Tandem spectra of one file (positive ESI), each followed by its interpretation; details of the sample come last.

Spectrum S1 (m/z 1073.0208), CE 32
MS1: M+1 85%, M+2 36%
79.0541 6 C6H7+
81.0697 27 C6H9+
83.0854 21 C6H11+
85.1010 10 C6H13+
93.0697 8 C7H9+
95.0854 31 C7H11+
97.1010 17 C7H13+
107.0853 5 C8H11+
109.1009 16 C8H13+
111.1165 6 C8H15+
121.1010 9
123.1165 8
135.1162 8 C10H15+
184.0729 6
265.2527 8 C18H33O+
461.4689 5 C32H61O+
549.4860 9
575.5027 9
577.5182 71
603.5339 33 C39H71O4+
773.7390 100 C51H97O4+
774.7436 6
775.7534 7 C51H99O4+
799.7548 70 C53H99O4+
800.7587 5
801.7712 7 C53H101O4+
1073.0342 27
Which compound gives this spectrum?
Tentative composition C69H134NO6+. Elutes at 10.9 min.

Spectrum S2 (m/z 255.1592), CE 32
57.0700 29 C4H9+
69.0698 48 C5H9+
81.0697 39 C6H9+
83.0854 31 C6H11+
93.0697 32 C7H9+
95.0853 84 C7H11+
97.0646 92 C6H9O+
99.0439 60 C5H7O2+
101.0596 31 C5H9O2+
107.0852 49 C8H11+
109.0645 29 C7H9O+
109.1009 64 C8H13+
111.0438 56 C6H7O2+
111.0803 31 C7H11O+
121.1009 61
123.0801 100
135.1164 34 C10H15+
137.0956 45 C9H13O+
139.0750 29 C8H11O2+
139.1114 29 C9H15O+
149.0957 28 C10H13O+
149.1320 33 C11H17+
167.1062 31 C10H15O2+ loss of C4H8O2
179.1059 43 C11H15O2+ loss of C3H8O2
191.1061 37 C12H15O2+ loss of C2H8O2
219.1018 34
237.1126 31
237.1846 56
Best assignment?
Ion C14H23O4+, likely [M+H]+ of C14H22O4; structure open. (p = 0.77) The spectrum may be mixed. Elutes at 11.0 min.

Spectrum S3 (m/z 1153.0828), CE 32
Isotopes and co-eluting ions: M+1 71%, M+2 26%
81.0698 47 C6H9+
83.0854 23 C6H11+
85.1011 6 C6H13+
91.0541 9 C7H7+
93.0697 14 C7H9+
95.0854 55 C7H11+
97.1010 23 C7H13+
107.0854 10 C8H11+
109.1010 27 C8H13+
111.1168 10 C8H15+
121.1008 15
123.1165 13
135.1162 13 C10H15+
149.1323 6 C11H17+
184.0730 17 C9H12O4+•
263.2372 8 C18H31O+
517.5356 7 C36H69O+
601.5179 100
603.5341 6
629.5506 45
825.7692 23 C55H101O4+
827.7856 16 C55H103O4+
853.8018 97 C57H105O4+
854.8032 9
855.8168 89 C57H107O4+
856.8194 7
1136.0548 21 C75H139O6+ loss of NH3
1153.0763 59 C75H142NO6+ precursor
Annotation?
Tentative composition C75H142NO6+. (p = 0.66). Elutes at 11.0 min.

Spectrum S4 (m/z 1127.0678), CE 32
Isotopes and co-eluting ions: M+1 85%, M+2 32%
79.0542 5 C6H7+
81.0698 18 C6H9+
83.0854 14 C6H11+
93.0698 6 C7H9+
95.0854 21 C7H11+
97.1010 12 C7H13+
109.1010 11 C8H13+
111.1166 5 C8H15+
121.1009 7
123.1165 5
135.1164 6 C10H15+
265.2520 6 C18H33O+
489.5014 4 C34H65O+
575.5028 10
603.5340 68
631.5661 5 C41H75O4+
825.7680 5 C55H101O4+
827.7859 100 C55H103O4+
828.7912 6
829.8018 10 C55H105O4+
853.8036 7 C57H105O4+
1110.0370 5 C73H137O6+ loss of NH3
1127.0646 22 C73H140NO6+ precursor
Which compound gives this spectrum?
Tentative composition C73H140NO6+. Elutes at 11.0 min.

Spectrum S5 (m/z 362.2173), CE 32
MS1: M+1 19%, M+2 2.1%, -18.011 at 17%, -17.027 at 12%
55.0543 18 C4H7+
57.0336 19 C3H5O+
59.0491 15 C3H7O+
60.0807 19
67.0540 16 C5H7+
69.0699 23 C5H9+
71.0491 20 C4H7O+
73.0647 13 C4H9O+
81.0696 14 C6H9+
85.0647 18 C5H9O+
93.0698 12 C7H9+
95.0853 19 C7H11+
97.0647 74 C6H9O+
99.0439 100 C5H7O2+
99.0801 10 C6H11O+
101.0596 39 C5H9O2+
107.0852 11 C8H11+
109.0646 14 C7H9O+
109.1008 14 C8H13+
111.0802 30 C7H11O+
113.0594 40 C6H9O2+
115.0751 21 C6H11O2+
123.0801 27
131.0702 10 C6H11O3+
157.0856 22 C8H13O3+
169.0851 13 C9H13O3+
345.1900 15 C17H29O7+ loss of NH3
362.2191 52 C17H32NO7+ precursor
What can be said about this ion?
Tentative composition C17H32NO7+. (p = 0.56). Elutes at 11.2 min.
Candidates for C17H28O7 [M+NH4]+, with the chance of each: Monic acid A, CC(=CC(=O)O)CC1OCC(CC2OC2C(C)C(C)O)C(O)C1O (0.19); other (0.81)

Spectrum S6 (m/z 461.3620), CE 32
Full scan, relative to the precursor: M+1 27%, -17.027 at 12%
57.0700 86 C4H9+
59.0605 8
60.0809 6
69.0699 4 C5H9+
71.0854 80 C5H11+
83.0855 7 C6H11+
85.1011 100 C6H13+
95.0854 8 C7H11+
97.0647 13 C6H9O+
99.0438 10 C5H7O2+
99.1168 18 C7H15+
100.1120 15
101.0597 6 C5H9O2+
109.0646 5 C7H9O+
109.1010 5 C8H13+
113.0594 5 C6H9O2+
115.0753 5 C6H11O2+
121.1009 4
123.0800 13
137.0960 4 C9H13O+
141.1632 8 C10H21+
149.0230 65 C8H5O3+
216.1998 4
307.1898 6 C18H27O4+
321.2053 4 C19H29O4+
461.3634 6 C29H49O4+ precursor
Which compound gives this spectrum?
[M+H]+ of C29H48O4; a weak lead is CC(C)CCCCCCCCOC(=O)c1ccccc1C(=O)OCCCCCCCC(C)C or something close to it. (p = 0.51). Elutes at 12.0 min.
Candidates for C29H48O4 [M+H]+, with the chance of each: CC(C)CCCCCCCCOC(=O)c1ccccc1C(=O)OCCCCCCCC(C)C (0.09); 1-O-decyl 2-O-undecyl benzene-1,2-dicarboxylate, CCCCCCCCCCCOC(=O)c1ccccc1C(=O)OCCCCCCCCCC (0.08); CC(C)CCCCCCCCCCOC(=O)c1ccccc1C(=O)OCCCCCC(C)C (0.05); 1-O-decyl 2-O-(9-methyldecyl) benzene-1,2-dicarboxylate, CCCCCCCCCCOC(=O)c1ccccc1C(=O)OCCCCCCCCC(C)C (0.04); 2-O-(8-methylnonyl) 1-O-undecyl benzene-1,2-dicarboxylate, CCCCCCCCCCCOC(=O)c1ccccc1C(=O)OCCCCCCCC(C)C (0.03); other (0.71)

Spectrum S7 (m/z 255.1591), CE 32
69.0698 50 C5H9+
81.0698 38 C6H9+
83.0854 36 C6H11+
93.0698 33 C7H9+
95.0853 92 C7H11+
97.0647 88 C6H9O+
99.0439 70 C5H7O2+
101.0598 38 C5H9O2+
107.0853 45 C8H11+
109.0647 33 C7H9O+
109.1010 69 C8H13+
111.0439 67 C6H7O2+
121.1009 67
123.0802 100
135.1165 38 C10H15+
137.0956 57 C9H13O+
139.0754 33 C8H11O2+
139.1114 31 C9H15O+
149.1326 31 C11H17+
167.1064 43 C10H15O2+ loss of C4H8O2
177.0908 31 C11H13O2+ loss of C3H10O2
179.1064 39 C11H15O2+ loss of C3H8O2
191.1061 37 C12H15O2+ loss of C2H8O2
209.1172 32 C12H17O3+ loss of C2H6O
219.1013 34
219.2101 33
237.1119 29
237.1843 53
What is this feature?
Ion C14H23O4+, likely [M+H]+ of C14H22O4; structure open. (p = 0.77) The spectrum may be mixed. Elutes at 12.0 min.

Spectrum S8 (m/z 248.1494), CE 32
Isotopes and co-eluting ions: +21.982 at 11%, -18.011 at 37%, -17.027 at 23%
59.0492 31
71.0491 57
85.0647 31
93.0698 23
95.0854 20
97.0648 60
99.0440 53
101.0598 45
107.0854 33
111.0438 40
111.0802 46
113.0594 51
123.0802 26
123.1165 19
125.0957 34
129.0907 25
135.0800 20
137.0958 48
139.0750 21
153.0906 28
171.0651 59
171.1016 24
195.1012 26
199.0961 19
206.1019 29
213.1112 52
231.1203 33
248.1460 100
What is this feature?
Losses from the precursor: H2O + NH3 to 213.1112, C3H6 to 206.1019. Small ions: 95.0854 C7H11+, 59.0492 C3H7O+. Elutes at 12.0 min.

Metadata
Sample origin: Mus musculus
MS platform: Thermo Q Exactive HF hybrid Orbitrap
Medium: standard chow diet
Material: liver
Title: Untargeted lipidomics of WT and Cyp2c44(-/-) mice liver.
